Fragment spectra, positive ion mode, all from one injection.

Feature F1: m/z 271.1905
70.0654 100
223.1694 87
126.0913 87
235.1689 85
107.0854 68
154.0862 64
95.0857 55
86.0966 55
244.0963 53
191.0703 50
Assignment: Neutral losses: 2 H2O to 235.1689. By mass alone: 107.0854 C8H11+, 95.0857 C7H11+, 86.0966 C5H12N+, 70.0654 C4H8N+. Possible markers: 86.0966 (leucine or isoleucine immonium), 70.0654 (proline immonium). Eluted at 2.2 min.

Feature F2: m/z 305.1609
70.0654 100 C4H8N+
112.0869 63 C5H10N3+ loss of C10H11NO3
305.1631 12 C15H21N4O3+ precursor
86.0965 5 C5H12N+
71.0688 4
113.0903 3
265.1046 3
223.0280 2
177.0547 2
72.0811 2
Assignment: Tentative composition C15H21N4O3+. Eluted at 2.2 min.
Candidates for C15H20N4O3 [M+H]+, with the chance of each: COc1cc(C=CC(=O)NC2CCCN2C(=N)N)ccc1O (in silico) (0.13); other (0.87)

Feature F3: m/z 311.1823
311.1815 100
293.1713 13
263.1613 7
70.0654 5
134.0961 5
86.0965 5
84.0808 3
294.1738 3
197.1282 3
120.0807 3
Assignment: Neutral losses: H2O to 293.1713. By mass alone: 134.0961 C9H12N+, 120.0807 C8H10N+, 86.0965 C5H12N+, 84.0808 C5H10N+, 70.0654 C4H8N+. Possible markers: 120.0807 (phenylalanine immonium), 86.0965 (leucine or isoleucine immonium), 84.0808 (lysine or pipecolate immonium). Ranked ion formulas (unconfirmed): C12H27N2O7+, score 0.13. Eluted at 2.1 min.

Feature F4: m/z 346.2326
187.1440 100 C9H19N2O2+ loss of C7H13NO3
86.0965 41 C5H12N+
215.1393 23 C10H19N2O3+ loss of C6H13NO2
101.0711 16 C4H9N2O+
70.0654 15 C4H8N+
74.0603 11 C3H8NO+
84.0808 10 C5H10N+
72.0810 8 C4H10N+
188.1472 8
116.0708 7 C5H10NO2+
Assignment: C16H32N3O5+; most likely C16H31N3O5 as [M+H]+. No structure assigned. A better scan would help confirm this. Eluted at 2.1 min.

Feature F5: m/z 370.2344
370.2338 100 C18H32N3O5+ precursor
110.0713 46 C5H8N3+
156.0769 24 C6H10N3O2+
324.2277 19 C17H30N3O3+ loss of CH2O2
86.0965 6 C5H12N+
70.0654 6 C4H8N+
325.2325 6
95.0605 5 C5H7N2+
112.0870 5 C5H10N3+
72.0811 3 C4H10N+
Assignment: Tentative composition C18H32N3O5+. Likely class: Carboxylic acids and derivatives. Eluted at 2.1 min.

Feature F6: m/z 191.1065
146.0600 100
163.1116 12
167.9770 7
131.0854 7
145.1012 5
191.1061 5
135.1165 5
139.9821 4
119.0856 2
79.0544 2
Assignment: Composition C12H15O2+; not identified further. Some main peaks are unassigned, so the spectrum may be mixed. Eluted at 2.2 min.

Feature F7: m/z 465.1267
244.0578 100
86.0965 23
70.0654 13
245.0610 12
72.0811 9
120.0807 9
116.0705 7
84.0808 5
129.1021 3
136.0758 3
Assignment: By mass alone: 120.0807 C8H10N+, 116.0705 C5H10NO2+, 86.0965 C5H12N+, 84.0808 C5H10N+, 72.0811 C4H10N+, 70.0654 C4H8N+. Possible markers: 86.0965 (leucine or isoleucine immonium). Ranked ion formulas (unconfirmed): C19H21N4O10+, score 0.09. Eluted at 2.3 min.

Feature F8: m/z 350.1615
297.1113 100 C18H17O4+ loss of 2 H2O + NH3
149.0598 82 C9H9O2+
86.0965 47 C5H12N+
279.1013 40 C18H15O3+ loss of H9NO3
287.1152 27 C16H17NO4+•
123.0439 26 C7H7O2+
187.0750 23 C12H11O2+ loss of C6H13NO4
298.1149 23
237.0849 21
70.0655 20 C4H8N+
Assignment: Tentative composition C18H24NO6+. This spectrum alone may not be enough to confirm it. Eluted at 2.2 min.

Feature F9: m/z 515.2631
515.2630 100 C28H36N4NaO4+ precursor
86.0965 57 C5H12N+
70.0655 49 C4H8N+
72.0810 40 C4H10N+
116.0709 20 C5H10NO2+
84.0809 20 C5H10N+
120.0806 14 C8H10N+
129.1020 13 C6H13N2O+
84.0444 11 C4H6NO+
110.0711 10 C5H8N3+
Assignment: [M+Na]+ of C28H36N4O4; a weak lead is O=C1C2c3cc(ccc3OC2c2ccc(O)cc2)C2CC(O)=NCCCN1CCCCNCCCN2 or something close to it. This ion alone may not settle the call. Eluted at 2.2 min.

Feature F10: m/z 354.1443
150.0549 100 C8H8NO2+
152.0706 90 C8H10NO2+
281.1277 67 C17H17N2O2+ loss of C2H3NO2
225.0871 57 C10H13N2O4+ loss of C9H7N
130.0651 55 C9H8N+
354.1440 40 C19H20N3O4+ precursor
275.1172 37 C18H15N2O+ loss of CH5NO3
310.1541 34 C18H20N3O2+ loss of CO2
163.0866 31 C9H11N2O+ loss of C10H9NO3
293.1250 24
Assignment: C19H20N3O4+; most likely C19H19N3O4 as [M+H]+. No structure assigned. Eluted at 2.1 min.
Candidates for C19H19N3O4 [M+H]+, with the chance of each: Cc1ncc(CO)c(C2NC(C(=O)O)Cc3c2[nH]c2ccccc32)c1O (0.46); Cc1ncc(CO)c(C=NC(Cc2c[nH]c3ccccc23)C(=O)O)c1O (0.09); O=C(O)C1=CC(=CC=NC(Cc2c[nH]c3ccccc23)C(=O)O)CCN1 (0.03); other (0.42)

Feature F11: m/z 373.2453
86.0965 100 C5H12N+
132.1018 38 C6H14NO2+
197.1284 24 C10H17N2O2+ loss of C7H16N2O3
196.1441 19 C10H18N3O+ loss of C7H15NO4
242.1499 14 C11H20N3O3+ loss of C6H13NO2
215.1394 12 C10H19N2O3+ loss of C7H14N2O2
84.0445 10 C4H6NO+
243.1334 9 C11H19N2O4+ loss of C6H14N2O
355.2343 9 C17H31N4O4+ loss of H2O
70.0654 9 C4H8N+
Assignment: [M+H]+ of C17H32N4O5; a weak lead is Gln-Leu-Ile, CCC(C)C(NC(=O)C(CC(C)C)NC(=O)C(N)CCC(N)=O)C(=O)O or something close to it. Likely class: Carboxylic acids and derivatives. Eluted at 2.2 min.

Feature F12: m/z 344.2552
86.0965 100 C5H12N+
185.1648 30 C10H21N2O+ loss of C7H13NO3
199.1803 24 C11H23N2O+ loss of C6H11NO3
72.0811 19 C4H10N+
227.1754 12 C12H23N2O2+ loss of C5H11NO2
213.1597 9 C11H21N2O2+ loss of C6H13NO2
70.0655 9 C4H8N+
231.1702 6 C11H23N2O3+ loss of C6H11NO
87.0996 5
116.0707 4
Assignment: [M+H]+ of C17H33N3O4; a weak lead is Val-Leu-Ile, CCC(C)C(NC(=O)C(CC(C)C)NC(=O)C(N)C(C)C)C(=O)O or something close to it. Likely class: Polypeptides. Eluted at 2.3 min.

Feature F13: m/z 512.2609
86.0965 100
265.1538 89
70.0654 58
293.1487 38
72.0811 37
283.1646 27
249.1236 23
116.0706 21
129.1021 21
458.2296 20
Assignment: Neutral losses: 3 H2O to 458.2296. By mass alone: 116.0706 C5H10NO2+, 86.0965 C5H12N+, 72.0811 C4H10N+, 70.0654 C4H8N+. Possible markers: 86.0965 (leucine or isoleucine immonium), 70.0654 (proline immonium). Eluted at 2.2 min.

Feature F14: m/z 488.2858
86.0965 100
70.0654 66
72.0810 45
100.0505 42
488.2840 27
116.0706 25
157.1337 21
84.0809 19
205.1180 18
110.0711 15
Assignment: By mass alone: 116.0706 C5H10NO2+, 86.0965 C5H12N+, 84.0809 C5H10N+, 72.0810 C4H10N+, 70.0654 C4H8N+. Possible markers: 86.0965 (leucine or isoleucine immonium), 84.0809 (lysine or pipecolate immonium), 70.0654 (proline immonium). Eluted at 2.3 min.

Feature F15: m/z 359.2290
200.1393 100 C9H18N3O2+ loss of C7H13NO3
86.0965 97 C5H12N+
70.0654 25 C4H8N+
228.1343 22 C10H18N3O3+ loss of C6H13NO2
183.1130 22 C9H15N2O2+ loss of C7H16N2O3
155.1179 20 C8H15N2O+
141.1020 13 C7H13N2O+
116.0705 12 C5H10NO2+
201.1423 10
72.0811 8 C4H10N+
Assignment: [M+H]+ of C16H30N4O5; a weak lead is Asn-Leu-Ile, CCC(C)C(NC(=O)C(CC(C)C)NC(=O)C(N)CC(N)=O)C(=O)O or something close to it. Likely class: Polypeptides. Eluted at 2.2 min.

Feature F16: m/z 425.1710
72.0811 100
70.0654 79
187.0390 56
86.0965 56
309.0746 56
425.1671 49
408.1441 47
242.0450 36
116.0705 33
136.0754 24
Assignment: Neutral losses: NH3 to 408.1441. Ranked ion formulas (unconfirmed): C23H25N2O6+, score 0.66; C18H30N2NaO6S+, score 0.21; C15H29N4O8S+, score 0.12. Assuming C23H25N2O6+: peaks explained: 408.1441 C23H22NO6+, 309.0746 C18H13O5+, 242.0450 C13H8NO4+, 187.0390 C11H7O3+, 136.0754 C8H10NO+, 116.0705 C5H10NO2+, 86.0965 C5H12N+, 72.0811 C4H10N+, 70.0654 C4H8N+. Eluted at 2.1 min.

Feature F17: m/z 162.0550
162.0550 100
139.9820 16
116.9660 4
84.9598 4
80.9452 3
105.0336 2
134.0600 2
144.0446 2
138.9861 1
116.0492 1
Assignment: Tentative composition C9H8NO2+. May be an in-source fragment. Eluted at 2.3 min.

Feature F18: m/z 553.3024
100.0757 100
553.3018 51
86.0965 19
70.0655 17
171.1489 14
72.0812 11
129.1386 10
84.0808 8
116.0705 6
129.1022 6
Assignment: By mass alone: 129.1386 C7H17N2+, 116.0705 C5H10NO2+, 86.0965 C5H12N+, 84.0808 C5H10N+, 72.0812 C4H10N+, 70.0655 C4H8N+. Possible markers: 86.0965 (leucine or isoleucine immonium), 70.0655 (proline immonium). Eluted at 2.2 min.

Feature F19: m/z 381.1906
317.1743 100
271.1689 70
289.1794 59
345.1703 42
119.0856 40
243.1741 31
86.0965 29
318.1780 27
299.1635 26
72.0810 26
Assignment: Neutral losses: 2 H2O to 345.1703, CH2O2 + H2O to 317.1743. By mass alone: 119.0856 C9H11+, 86.0965 C5H12N+, 72.0810 C4H10N+. Possible markers: 86.0965 (leucine or isoleucine immonium). Eluted at 2.2 min.

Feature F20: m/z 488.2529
70.0654 100 C4H8N+
86.0966 87 C5H12N+
116.0706 49 C5H10NO2+
72.0811 34 C4H10N+
120.0807 30 C8H10N+
208.1091 20 C12H16O3+•
118.0859 17 C5H12NO2+
84.0808 17 C5H10N+
129.1019 15
181.0972 13
Assignment: Tentative composition C20H42NO10S+. This spectrum alone may not be enough to confirm it. Eluted at 2.4 min.

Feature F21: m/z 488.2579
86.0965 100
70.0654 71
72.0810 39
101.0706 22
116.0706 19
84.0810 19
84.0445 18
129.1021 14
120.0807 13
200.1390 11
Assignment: By mass alone: 120.0807 C8H10N+, 116.0706 C5H10NO2+, 101.0706 C4H9N2O+, 86.0965 C5H12N+, 84.0810 C5H10N+, 84.0445 C4H6NO+, 72.0810 C4H10N+, 70.0654 C4H8N+. Possible markers: 86.0965 (leucine or isoleucine immonium), 84.0810 (lysine or pipecolate immonium), 84.0445 (glutamate or glutamine fragment). Eluted at 2.1 min.

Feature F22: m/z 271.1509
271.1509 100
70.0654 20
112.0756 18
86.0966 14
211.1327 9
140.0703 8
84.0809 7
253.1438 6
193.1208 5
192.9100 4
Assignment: By mass alone: 70.0654 C4H8N+. Possible markers: 70.0654 (proline immonium). Ranked ion formulas (unconfirmed): C8H24N4O4P+, score 0.21. Eluted at 2.3 min.

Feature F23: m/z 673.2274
313.1291 100
159.0917 99 C10H11N2+
116.0705 98 C5H10NO2+
285.1338 76
136.0755 66 C8H10NO+
70.0655 66 C4H8N+
86.0966 66 C5H12N+
202.0976 65 C11H12N3O+
279.1341 44
204.1134 43 C11H14N3O+
Assignment: C30H37N6O10S+; most likely C30H36N6O10S as [M+H]+. No structure assigned. Eluted at 2.4 min.

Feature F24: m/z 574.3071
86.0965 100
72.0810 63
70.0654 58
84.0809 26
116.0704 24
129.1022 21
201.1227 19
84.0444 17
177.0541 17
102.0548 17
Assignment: By mass alone: 116.0704 C5H10NO2+, 102.0548 C4H8NO2+, 86.0965 C5H12N+, 84.0809 C5H10N+, 84.0444 C4H6NO+, 72.0810 C4H10N+, 70.0654 C4H8N+. Possible markers: 86.0965 (leucine or isoleucine immonium), 84.0809 (lysine or pipecolate immonium), 84.0444 (glutamate or glutamine fragment). Eluted at 2.1 min.

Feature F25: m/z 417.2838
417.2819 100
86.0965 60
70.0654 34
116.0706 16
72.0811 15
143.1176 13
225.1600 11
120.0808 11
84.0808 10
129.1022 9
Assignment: By mass alone: 120.0808 C8H10N+, 116.0706 C5H10NO2+, 86.0965 C5H12N+, 84.0808 C5H10N+, 72.0811 C4H10N+, 70.0654 C4H8N+. Possible markers: 120.0808 (phenylalanine immonium), 86.0965 (leucine or isoleucine immonium), 84.0808 (lysine or pipecolate immonium). Eluted at 2.4 min.

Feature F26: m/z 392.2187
199.1440 100 C10H19N2O2+ loss of C10H11NO3
149.0233 87 C8H5O3+
86.0965 50 C5H12N+
98.0964 43 C6H12N+
88.0757 32 C4H10NO+
70.0654 28 C4H8N+
120.0807 24 C8H10N+
227.1389 22 C11H19N2O3+ loss of C9H11NO2
116.0704 18 C5H10NO2+
171.1492 16 C9H19N2O+
Assignment: Tentative composition C20H30N3O5+. Eluted at 2.3 min.

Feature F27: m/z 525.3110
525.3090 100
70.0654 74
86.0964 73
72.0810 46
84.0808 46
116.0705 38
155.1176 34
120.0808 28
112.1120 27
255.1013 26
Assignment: By mass alone: 120.0808 C8H10N+, 116.0705 C5H10NO2+, 112.1120 C7H14N+, 86.0964 C5H12N+, 84.0808 C5H10N+, 72.0810 C4H10N+, 70.0654 C4H8N+. Possible markers: 120.0808 (phenylalanine immonium), 86.0964 (leucine or isoleucine immonium), 84.0808 (lysine or pipecolate immonium). Eluted at 2.1 min.

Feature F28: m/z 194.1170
194.1174 100 C11H16NO2+ precursor
133.1012 57 C10H13+ loss of CH3NO2
135.0440 47 C8H7O2+ loss of C3H9N
177.0543 16
58.0656 15 C3H8N+ loss of C8H8O2
135.1168 11 C10H15+ loss of CHNO2
145.0284 10
134.1046 9
105.0699 7 C8H9+ loss of C3H7NO2
175.1121 7
Assignment: C11H16NO2+; most likely C11H15NO2 as [M+H]+. No structure assigned. Eluted at 2.3 min.
Candidates for C11H15NO2 [M+H]+, with the chance of each: 2-oxa-4-azatetracyclo[6.3.1.16,10.01,5]tridecan-3-one, O=C1NC2C3CC4CC(C3)CC2(C4)O1 (0.07); 1,3-Benzodioxolylbutanamine, CCC(N)Cc1ccc2c(c1)OCO2 (0.03); other (0.90)

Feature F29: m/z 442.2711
206.1176 100 C12H16NO2+
72.0810 70 C4H10N+
442.2698 58 C25H36N3O4+ precursor
86.0965 34 C5H12N+
70.0654 29 C4H8N+
177.0544 18 C10H9O3+
116.0706 17 C5H10NO2+
107.0490 15 C7H7O+
84.0808 13 C5H10N+
207.1209 13
Assignment: C25H36N3O4+; most likely C25H35N3O4 as [M+H]+. No structure assigned. Likely class: Phenols. Eluted at 2.3 min.
Candidates for C25H35N3O4 [M+H]+, with the chance of each: NCCCCN(CCCNC(=O)CCc1ccc(O)cc1)C(=O)CCc1ccc(O)cc1 (in silico) (0.09); O=C(CCc1ccc(O)cc1)NCCCCNCCCNC(=O)CCc1ccc(O)cc1 (in silico) (0.05); other (0.86)

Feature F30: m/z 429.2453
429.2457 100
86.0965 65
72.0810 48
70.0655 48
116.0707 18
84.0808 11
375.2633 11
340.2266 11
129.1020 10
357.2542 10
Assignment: By mass alone: 116.0707 C5H10NO2+, 86.0965 C5H12N+, 84.0808 C5H10N+, 72.0810 C4H10N+, 70.0655 C4H8N+. Possible markers: 86.0965 (leucine or isoleucine immonium), 84.0808 (lysine or pipecolate immonium), 70.0655 (proline immonium). Eluted at 2.3 min.

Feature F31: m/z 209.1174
84.9598 100
131.0855 46 C10H11+ loss of C2H6O3
149.0962 31 C10H13O+ loss of C2H4O2
143.9968 30
209.1168 27 C12H17O3+ precursor
125.9862 22
191.1066 17 C12H15O2+ loss of H2O
107.0854 16 C8H11+ loss of C4H6O3
145.1011 16 C11H13+ loss of CH2O2 + H2O
163.1117 16 C11H15O+ loss of CH2O2
Assignment: Composition C12H17O3+; not identified further. Eluted at 2.3 min.
Candidates, with the chance of each: 12-hydroxyjasmonic acid, O=C(O)CC1CCC(=O)C1CC=CCCO as [M+H-H2O]+ (0.07); 2-[4-oxo-5-[(Z)-pent-2-enyl]cyclopent-2-en-1-yl]acetic acid, CCC=CCC1C(=O)C=CC1CC(=O)O as [M+H]+ (0.04); other (0.89)

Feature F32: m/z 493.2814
493.2806 100 C28H37N4O4+ precursor
265.0854 52 C17H13O3+
155.1178 37 C8H15N2O+
251.0700 22 C16H11O3+
98.0964 20 C6H12N+
229.2022 16 C11H25N4O+
119.0491 15 C8H7O+
112.1120 12 C7H14N+
100.0755 11 C5H10NO+
84.0809 11 C5H10N+
Assignment: [M+H]+ of C28H36N4O4; a weak lead is O=C1C2c3cc(ccc3OC2c2ccc(O)cc2)C2CC(O)=NCCCN1CCCCNCCCN2 or something close to it. Likely class: 2-arylbenzofuran flavonoids. Eluted at 2.1 min.
Candidates for C28H36N4O4 [M+H]+, with the chance of each: O=C1C2c3cc(ccc3OC2c2ccc(O)cc2)C2CC(O)=NCCCN1CCCCNCCCN2 (0.35); O=C1CC2NCCCNCCCCN(CCCN1)C(=O)C=Cc1ccc(O)c(c1)Oc1ccc2cc1 (0.12); O=C1CC2NCCCNCCCCN(CCCN1)C(=O)C1c3c(cccc32)OC1c1ccc(O)cc1 (0.11); O=C1CC2NCCCCNCCCN(CCCN1)C(=O)C1c3cc2ccc3OC1c1ccc(O)cc1 (0.06); other (0.36)

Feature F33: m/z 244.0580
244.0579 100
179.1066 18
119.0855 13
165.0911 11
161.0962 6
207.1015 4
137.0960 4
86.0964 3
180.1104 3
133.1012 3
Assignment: Tentative composition C11H11NNaO4+. This ion alone may not settle the call. Eluted at 2.3 min.

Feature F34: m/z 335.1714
70.0654 100 C4H8N+
112.0869 53 C5H10N3+
86.0965 25 C5H12N+
335.1730 7 C16H23N4O4+ precursor
120.0806 5 C8H10N+
166.0862 5 C9H12NO2+ loss of C7H11N3O2
116.0704 4
71.0687 3
72.0810 3
171.1132 3
Assignment: Tentative composition C16H23N4O4+. Eluted at 2.3 min.

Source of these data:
Species: Mus musculus
Acquired on: Q Exactive
Preparation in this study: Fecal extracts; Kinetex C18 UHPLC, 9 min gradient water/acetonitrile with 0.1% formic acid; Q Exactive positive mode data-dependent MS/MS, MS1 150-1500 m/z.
Strain: C57BL/6N
Material: feces
Method: C18 UHPLC, Q Exactive, positive mode
Data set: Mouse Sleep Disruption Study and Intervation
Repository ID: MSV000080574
